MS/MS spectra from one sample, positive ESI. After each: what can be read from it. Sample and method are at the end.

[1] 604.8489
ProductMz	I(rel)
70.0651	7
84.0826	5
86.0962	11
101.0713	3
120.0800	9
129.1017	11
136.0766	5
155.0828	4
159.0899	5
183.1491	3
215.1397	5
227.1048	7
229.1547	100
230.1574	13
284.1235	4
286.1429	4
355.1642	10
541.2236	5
Small ions: 86.0962 C5H12N+, 70.0651 C4H8N+. Observed at 209 s.

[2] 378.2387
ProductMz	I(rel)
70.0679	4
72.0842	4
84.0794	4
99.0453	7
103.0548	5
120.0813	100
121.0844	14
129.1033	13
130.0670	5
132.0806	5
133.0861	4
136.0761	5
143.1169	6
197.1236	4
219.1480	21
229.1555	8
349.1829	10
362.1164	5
Tentatively Val-Ile-Phe, CCC(C)C(NC(=O)C(N)C(C)C)C(=O)NC(Cc1ccccc1)C(=O)O or a related isomer (C20H31N3O4, [M+H]+). Class: Polypeptides. This scan alone may not settle the call. Confidence 0.51. Observed at 210 s.
Structure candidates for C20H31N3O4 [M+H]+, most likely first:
Val-Leu-Phe, CC(C)CC(NC(=O)C(N)C(C)C)C(=O)NC(Cc1ccccc1)C(=O)O 15%
Val-Ile-Phe, CCC(C)C(NC(=O)C(N)C(C)C)C(=O)NC(Cc1ccccc1)C(=O)O 6%
something else 79%
Annotated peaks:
229.1555: C11H21N2O3+ loss of C9H11NO
136.0761: C8H10NO+
132.0806: C9H10N+
129.1033: C6H13N2O+
120.0813: C8H10N+
103.0548: C8H7+

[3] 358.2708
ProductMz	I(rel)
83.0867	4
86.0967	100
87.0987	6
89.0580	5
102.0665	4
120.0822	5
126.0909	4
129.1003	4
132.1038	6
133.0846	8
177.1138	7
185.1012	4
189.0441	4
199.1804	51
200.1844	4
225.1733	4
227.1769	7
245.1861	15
Ion C18H36N3O4+, likely [M+H]+ of C18H35N3O4; structure open. Confidence 0.96. Observed at 211 s.
Structure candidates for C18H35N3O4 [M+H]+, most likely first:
Leu-leu-leu, CC(C)CC(N)C(=O)NC(CC(C)C)C(=O)NC(CC(C)C)C(=O)O 15%
Ile-Ile-Ile, CCC(C)C(N)C(=O)NC(C(=O)NC(C(=O)O)C(C)CC)C(C)CC 4%
something else 81%
Annotated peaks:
245.1861: C12H25N2O3+ loss of C6H11NO
199.1804: C11H23N2O+ loss of C7H13NO3
86.0967: C5H12N+

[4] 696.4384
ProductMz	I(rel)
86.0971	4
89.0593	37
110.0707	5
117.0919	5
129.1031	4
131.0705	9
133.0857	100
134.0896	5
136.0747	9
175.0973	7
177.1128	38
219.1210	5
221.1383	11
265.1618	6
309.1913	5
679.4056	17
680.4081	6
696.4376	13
Likely HO-PEG15-OH, OCCOCCOCCOCCOCCOCCOCCOCCOCCOCCOCCOCCOCCOCCOCCO (C30H62O16, [M+NH4]+). Class: Organooxygen compounds. Confidence 0.72. Observed at 212 s.
Structure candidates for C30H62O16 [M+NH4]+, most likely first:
HO-PEG15-OH, OCCOCCOCCOCCOCCOCCOCCOCCOCCOCCOCCOCCOCCOCCOCCO 72%
something else 28%
Annotated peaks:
696.4376: C30H66NO16+ precursor
309.1913: C14H29O7+ (*CCOCCOCCOCCOCCOCCOCCO)
221.1383: C10H21O5+ (*CCOCCOCCOCCOCCO)
177.1128: C8H17O4+ (*CCOCCOCCOCCO)
175.0973: C8H15O4+
133.0857: C6H13O3+ (*CCOCCOCCO)
131.0705: C6H11O3+
117.0919: C6H13O2+
89.0593: C4H9O2+ (*CCOCCO)

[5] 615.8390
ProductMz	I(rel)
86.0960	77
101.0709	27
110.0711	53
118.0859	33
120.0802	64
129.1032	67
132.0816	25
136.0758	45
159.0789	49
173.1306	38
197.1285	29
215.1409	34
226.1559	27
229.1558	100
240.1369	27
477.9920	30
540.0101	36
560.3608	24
Small ions: 136.0758 C8H10NO+, 110.0711 C5H8N3+, 101.0709 C4H9N2O+. Possible markers: 136.0758 (tyrosine immonium), 110.0711 (histidine immonium). Observed at 214 s.

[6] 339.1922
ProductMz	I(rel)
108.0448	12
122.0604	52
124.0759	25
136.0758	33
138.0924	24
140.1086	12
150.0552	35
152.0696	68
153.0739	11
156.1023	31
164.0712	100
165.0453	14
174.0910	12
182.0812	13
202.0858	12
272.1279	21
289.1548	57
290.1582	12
Tentative composition C17H27N2O5+. This ion alone may not settle the call. Confidence 0.66. Observed at 215 s.
Annotated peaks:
289.1548: C16H21N2O3+ loss of CH6O2
272.1279: C16H18NO3+ loss of CH9NO2
182.0812: C9H12NO3+ loss of C8H15NO2
174.0910: C11H12NO+ loss of C6H15NO4
164.0712: C9H10NO2+ loss of C8H17NO3
156.1023: C8H14NO2+ loss of C9H13NO3
150.0552: C8H8NO2+ loss of C9H19NO3
138.0924: C8H12NO+
136.0758: C8H10NO+
124.0759: C7H10NO+
122.0604: C7H8NO+
108.0448: C6H6NO+

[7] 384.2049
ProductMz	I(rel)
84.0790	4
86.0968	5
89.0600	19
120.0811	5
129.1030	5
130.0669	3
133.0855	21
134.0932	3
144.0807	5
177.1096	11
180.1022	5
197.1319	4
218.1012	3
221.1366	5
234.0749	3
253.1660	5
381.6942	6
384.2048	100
Small ions: 144.0807 C10H10N+, 120.0811 C8H10N+, 89.0600 C4H9O2+, 86.0968 C5H12N+. Possible markers: 120.0811 (phenylalanine immonium), 89.0600 (polyethylene glycol unit), 86.0968 (leucine or isoleucine immonium). Observed at 215 s.

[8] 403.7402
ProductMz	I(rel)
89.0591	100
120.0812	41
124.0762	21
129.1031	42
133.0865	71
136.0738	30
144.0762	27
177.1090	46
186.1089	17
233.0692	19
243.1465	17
Small ions: 133.0865 C6H13O3+, 124.0762 C7H10NO+, 120.0812 C8H10N+. Possible markers: 133.0865 (polyethylene glycol unit), 120.0812 (phenylalanine immonium). Observed at 220 s.

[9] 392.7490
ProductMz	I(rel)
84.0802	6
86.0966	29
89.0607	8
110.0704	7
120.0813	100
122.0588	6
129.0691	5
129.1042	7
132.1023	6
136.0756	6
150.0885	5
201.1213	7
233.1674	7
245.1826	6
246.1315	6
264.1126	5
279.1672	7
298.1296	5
Small ions: 136.0756 C8H10NO+, 132.1023 C6H14NO2+, 120.0813 C8H10N+, 86.0966 C5H12N+. Possible markers: 120.0813 (phenylalanine immonium), 86.0966 (leucine or isoleucine immonium). Observed at 221 s.

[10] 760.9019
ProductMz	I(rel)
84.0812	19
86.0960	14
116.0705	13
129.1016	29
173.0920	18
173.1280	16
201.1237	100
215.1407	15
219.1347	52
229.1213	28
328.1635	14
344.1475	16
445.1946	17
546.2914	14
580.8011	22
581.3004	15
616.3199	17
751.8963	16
Small ions: 173.0920 C7H13N2O3+, 116.0705 C5H10NO2+, 84.0812 C5H10N+. Possible markers: 84.0812 (lysine or pipecolate immonium). Observed at 222 s.

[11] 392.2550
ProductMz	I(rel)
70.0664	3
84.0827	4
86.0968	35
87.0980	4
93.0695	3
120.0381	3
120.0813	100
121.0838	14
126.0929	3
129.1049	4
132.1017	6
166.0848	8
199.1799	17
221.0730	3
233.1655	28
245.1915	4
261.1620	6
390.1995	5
Tentatively Phe-Leu-Ile, CCC(C)C(NC(=O)C(CC(C)C)NC(=O)C(N)Cc1ccccc1)C(=O)O or a related isomer (C21H33N3O4, [M+H]+). Confidence 0.52. Observed at 222 s.
Annotated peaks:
233.1655: C14H21N2O+ loss of C7H13NO3
199.1799: C11H23N2O+ loss of C10H11NO3
132.1017: C6H14NO2+
120.0813: C8H10N+
86.0968: C5H12N+

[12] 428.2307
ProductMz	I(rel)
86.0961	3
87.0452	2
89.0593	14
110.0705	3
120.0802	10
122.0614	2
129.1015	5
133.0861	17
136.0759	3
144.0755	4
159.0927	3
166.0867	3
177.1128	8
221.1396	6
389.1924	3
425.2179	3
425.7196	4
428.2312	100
Small ions: 166.0867 C9H12NO2+, 136.0759 C8H10NO+, 133.0861 C6H13O3+, 86.0961 C5H12N+. Possible markers: 136.0759 (tyrosine immonium), 133.0861 (polyethylene glycol unit), 86.0961 (leucine or isoleucine immonium). Observed at 223 s.

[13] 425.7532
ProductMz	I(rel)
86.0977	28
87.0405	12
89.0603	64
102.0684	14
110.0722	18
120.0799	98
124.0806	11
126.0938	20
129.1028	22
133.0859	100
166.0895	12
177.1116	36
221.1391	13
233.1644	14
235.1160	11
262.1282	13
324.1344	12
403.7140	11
Small ions: 133.0859 C6H13O3+, 129.1028 C6H13N2O+, 89.0603 C4H9O2+. Possible markers: 133.0859 (polyethylene glycol unit), 89.0603 (polyethylene glycol unit). Observed at 224 s.

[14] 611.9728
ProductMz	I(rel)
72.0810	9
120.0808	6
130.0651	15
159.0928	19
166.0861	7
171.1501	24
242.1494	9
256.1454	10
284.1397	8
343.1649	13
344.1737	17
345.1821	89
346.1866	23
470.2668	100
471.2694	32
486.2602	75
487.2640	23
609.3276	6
Small ions: 130.0651 C9H8N+, 120.0808 C8H10N+, 72.0810 C4H10N+. Observed at 225 s.

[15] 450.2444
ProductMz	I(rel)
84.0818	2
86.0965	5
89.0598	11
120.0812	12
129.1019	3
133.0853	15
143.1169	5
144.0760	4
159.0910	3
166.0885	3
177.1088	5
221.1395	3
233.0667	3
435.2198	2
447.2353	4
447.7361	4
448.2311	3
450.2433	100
Small ions: 120.0812 C8H10N+, 89.0598 C4H9O2+, 86.0965 C5H12N+. Possible markers: 120.0812 (phenylalanine immonium), 89.0598 (polyethylene glycol unit), 86.0965 (leucine or isoleucine immonium). Observed at 227 s.

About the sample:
Species: Homo sapiens
MS platform: maXis
Preparation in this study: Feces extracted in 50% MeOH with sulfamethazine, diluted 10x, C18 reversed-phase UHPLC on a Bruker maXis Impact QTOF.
Sample: material: feces; extract: 50% methanol; method: C18 RP-UHPLC, Bruker maXis Impact; clinical group: HIV infection with opioid and methamphetamine addiction; treatment: with buffer
Title: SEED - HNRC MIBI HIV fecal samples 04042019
